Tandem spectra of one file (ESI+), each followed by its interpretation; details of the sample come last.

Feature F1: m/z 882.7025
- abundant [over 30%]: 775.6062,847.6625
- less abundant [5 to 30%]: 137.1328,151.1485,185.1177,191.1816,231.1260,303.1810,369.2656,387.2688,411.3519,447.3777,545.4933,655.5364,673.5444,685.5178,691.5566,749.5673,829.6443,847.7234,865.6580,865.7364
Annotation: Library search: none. No confident formula. Losses from the precursor: H2O + NH3 to 847.6625. Fragments with one fitting formula: 151.1485 C11H19+, 137.1328 C10H17+. Retention 10.4 min.

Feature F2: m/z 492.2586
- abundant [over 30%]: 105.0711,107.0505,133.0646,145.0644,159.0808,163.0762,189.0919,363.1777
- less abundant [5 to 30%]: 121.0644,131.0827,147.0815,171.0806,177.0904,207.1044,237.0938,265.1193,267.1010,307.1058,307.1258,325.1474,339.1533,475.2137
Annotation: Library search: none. No confident formula. Retention 9.9 min.

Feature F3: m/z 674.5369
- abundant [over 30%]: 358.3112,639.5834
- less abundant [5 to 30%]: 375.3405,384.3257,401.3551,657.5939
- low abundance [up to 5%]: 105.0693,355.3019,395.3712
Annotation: Tentative composition C39H73NNaO6+. Another ion of the same compound would help confirm this. Much of the strong signal is not assigned to this ion. Retention 10.2 min.

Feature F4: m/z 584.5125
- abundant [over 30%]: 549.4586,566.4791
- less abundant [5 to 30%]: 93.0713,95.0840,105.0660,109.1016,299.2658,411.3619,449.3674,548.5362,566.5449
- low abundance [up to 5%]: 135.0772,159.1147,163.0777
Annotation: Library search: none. No confident formula. Fragments with one fitting formula: 109.1016 C8H13+, 93.0713 C7H9+. Retention 9.9 min.

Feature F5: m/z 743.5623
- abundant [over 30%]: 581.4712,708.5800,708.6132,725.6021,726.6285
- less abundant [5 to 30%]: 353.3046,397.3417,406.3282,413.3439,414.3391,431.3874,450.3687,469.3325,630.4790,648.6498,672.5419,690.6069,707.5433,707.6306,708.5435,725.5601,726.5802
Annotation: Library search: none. No confident formula. Losses from the precursor: 2 H2O to 707.5433. Retention 9.8 min.

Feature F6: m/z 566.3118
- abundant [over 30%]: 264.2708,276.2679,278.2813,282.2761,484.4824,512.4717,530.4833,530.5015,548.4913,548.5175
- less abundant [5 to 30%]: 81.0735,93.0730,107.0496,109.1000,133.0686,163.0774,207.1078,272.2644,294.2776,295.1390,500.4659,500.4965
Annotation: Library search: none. No confident formula. Retention 11.0 min.

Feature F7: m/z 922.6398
- abundant [over 30%]: 369.2609,387.2778,922.6361 [C48H93NO13P+ (precursor)]
- less abundant [5 to 30%]: 83.0875,95.0875,127.0371,149.1338 [C11H17+],195.0351,237.0824,339.2887 [C21H39O3+],357.3030,399.2848,707.5545,725.5445,725.5624,752.5356,841.6534
- low abundance [up to 5%]: 145.0506 [C6H9O4+]
Annotation: Tentative composition C48H93NO13P+. (p = 0.51). Retention 10.7 min.

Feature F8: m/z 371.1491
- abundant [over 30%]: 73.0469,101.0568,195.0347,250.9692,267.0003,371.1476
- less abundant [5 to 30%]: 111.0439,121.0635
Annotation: Likely siloxane background ion. (p = 0.95). Retention 11.2 min.

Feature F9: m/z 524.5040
- abundant [over 30%]: 250.2584,264.2690 [C18H34N+],296.2615 [C18H34NO2+],506.4967 [C33H64NO2+ (H2O lost)]
- less abundant [5 to 30%]: 82.0625,268.2686,270.2758,282.2863
- low abundance [up to 5%]: 67.0584
Annotation: Probably Cer 33:1;O2, C33H65NO3, as [M+H]+. (p = 0.82). Retention 11.0 min.

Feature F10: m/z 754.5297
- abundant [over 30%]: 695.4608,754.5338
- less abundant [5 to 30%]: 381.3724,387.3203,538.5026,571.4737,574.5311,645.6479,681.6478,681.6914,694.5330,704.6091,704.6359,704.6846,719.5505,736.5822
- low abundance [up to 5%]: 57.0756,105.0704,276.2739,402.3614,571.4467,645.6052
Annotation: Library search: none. No confident formula. Losses from the precursor: C3H9N to 695.4608. Fragments with one fitting formula: 105.0704 C8H9+. Retention 10.8 min.

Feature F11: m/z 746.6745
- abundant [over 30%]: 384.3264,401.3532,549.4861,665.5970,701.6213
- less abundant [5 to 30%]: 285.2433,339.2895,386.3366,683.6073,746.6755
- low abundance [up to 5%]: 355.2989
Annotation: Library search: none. Formula candidates: C46H88N3O4+, score 0.12. Losses from the precursor: C2H7N to 701.6213. Retention 11.0 min.

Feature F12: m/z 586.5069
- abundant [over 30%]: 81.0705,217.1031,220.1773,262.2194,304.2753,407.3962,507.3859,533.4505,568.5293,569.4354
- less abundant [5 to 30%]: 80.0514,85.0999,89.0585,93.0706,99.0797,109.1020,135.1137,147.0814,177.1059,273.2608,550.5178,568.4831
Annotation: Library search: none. No confident formula. Fragments with one fitting formula: 109.1020 C8H13+, 93.0706 C7H9+, 89.0585 C4H9O2+, 85.0999 C6H13+, 81.0705 C6H9+. Retention 9.9 min.

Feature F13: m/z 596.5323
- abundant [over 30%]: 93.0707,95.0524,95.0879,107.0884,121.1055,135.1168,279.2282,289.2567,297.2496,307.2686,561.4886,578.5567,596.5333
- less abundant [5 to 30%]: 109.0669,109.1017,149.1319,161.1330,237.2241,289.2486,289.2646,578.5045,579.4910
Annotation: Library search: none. No confident formula. Fragments with one fitting formula: 161.1330 C12H17+, 109.1017 C8H13+, 93.0707 C7H9+. Retention 10.6 min.

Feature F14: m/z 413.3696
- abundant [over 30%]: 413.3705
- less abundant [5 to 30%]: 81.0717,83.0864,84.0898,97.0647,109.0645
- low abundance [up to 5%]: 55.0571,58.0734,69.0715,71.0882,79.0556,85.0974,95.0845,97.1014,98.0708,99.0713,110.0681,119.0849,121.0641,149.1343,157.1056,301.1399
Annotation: Likely formula C29H46O ([M+H]+, ion C29H47O+). Likely class: Steroids and steroid derivatives. What was isolated is the M+2 isotope of that ion. (p = 0.86). Retention 10.6 min.

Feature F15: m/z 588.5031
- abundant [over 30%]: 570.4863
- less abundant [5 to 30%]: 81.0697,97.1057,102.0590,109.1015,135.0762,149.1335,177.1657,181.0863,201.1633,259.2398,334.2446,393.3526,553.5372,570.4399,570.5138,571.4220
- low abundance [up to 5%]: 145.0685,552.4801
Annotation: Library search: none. No confident formula. Fragments with one fitting formula: 149.1335 C11H17+, 109.1015 C8H13+. Retention 11.2 min.

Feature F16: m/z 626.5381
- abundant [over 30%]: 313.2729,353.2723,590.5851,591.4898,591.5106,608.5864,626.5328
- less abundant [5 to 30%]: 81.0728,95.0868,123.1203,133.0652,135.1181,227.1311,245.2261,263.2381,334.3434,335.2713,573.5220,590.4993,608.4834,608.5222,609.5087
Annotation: Tentative composition C37H72NO6+. Retention 10.5 min.

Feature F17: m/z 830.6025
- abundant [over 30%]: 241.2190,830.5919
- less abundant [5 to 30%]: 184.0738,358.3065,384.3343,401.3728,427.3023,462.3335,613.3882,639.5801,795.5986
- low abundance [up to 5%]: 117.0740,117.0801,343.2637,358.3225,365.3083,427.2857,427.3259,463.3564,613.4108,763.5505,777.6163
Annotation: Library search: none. No confident formula. Retention 10.2 min.

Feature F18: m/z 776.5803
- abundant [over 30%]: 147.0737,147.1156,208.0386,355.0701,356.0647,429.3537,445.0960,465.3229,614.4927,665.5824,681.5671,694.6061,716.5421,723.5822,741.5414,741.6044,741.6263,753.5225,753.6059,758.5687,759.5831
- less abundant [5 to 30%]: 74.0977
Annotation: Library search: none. No confident formula. Losses from the precursor: H2O to 758.5687, H2O + NH3 to 741.5414. Fragments with one fitting formula: 74.0977 C4H12N+. Retention 9.9 min.

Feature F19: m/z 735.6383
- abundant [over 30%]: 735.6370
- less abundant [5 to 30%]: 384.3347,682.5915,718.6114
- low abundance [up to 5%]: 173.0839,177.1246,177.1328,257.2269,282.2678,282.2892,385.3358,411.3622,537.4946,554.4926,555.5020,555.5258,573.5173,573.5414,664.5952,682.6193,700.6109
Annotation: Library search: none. Formula candidates: C48H83N2O3+, score 0.24. Losses from the precursor: NH3 to 718.6114. Retention 10.7 min.

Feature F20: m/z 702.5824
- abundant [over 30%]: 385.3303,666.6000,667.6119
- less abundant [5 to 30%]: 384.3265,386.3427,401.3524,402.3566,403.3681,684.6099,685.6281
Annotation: The ion is C42H81KNO4+. Another ion of the same compound would help confirm this. Much of the strong signal is not assigned to this ion. Retention 11.2 min.

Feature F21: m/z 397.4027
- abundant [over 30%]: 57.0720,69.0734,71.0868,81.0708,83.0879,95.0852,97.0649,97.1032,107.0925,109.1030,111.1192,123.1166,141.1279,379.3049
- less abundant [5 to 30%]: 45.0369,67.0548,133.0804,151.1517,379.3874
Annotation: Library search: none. No confident formula. Fragments with one fitting formula: 81.0708 C6H9+, 71.0868 C5H11+, 67.0548 C5H7+. Retention 9.9 min.

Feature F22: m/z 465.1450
- abundant [over 30%]: 327.9868,342.0214,343.0258,344.0233,394.3459,432.0919,448.1164 [C23H19ClN5O3+ (NH3 lost)]
- less abundant [5 to 30%]: 57.0733,73.0465,74.0509,75.0453 [C3H7O2+],81.0744,85.0973,107.0486 [C7H7O+],133.0665 [C9H9O+],141.1610,147.0656 [C7H7N4+],147.0827,149.0234,181.0851,182.0867,343.0051
Annotation: Tentative composition C23H22ClN6O3+. (p = 0.57). Retention 10.1 min.

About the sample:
Source given for the study: unidentified soil organisms
MS platform: TripleTOF 5600
Method: positive mode, TripleTOF 5600
Material: soil
Study: Nitrogen deposition soil samples
Accession: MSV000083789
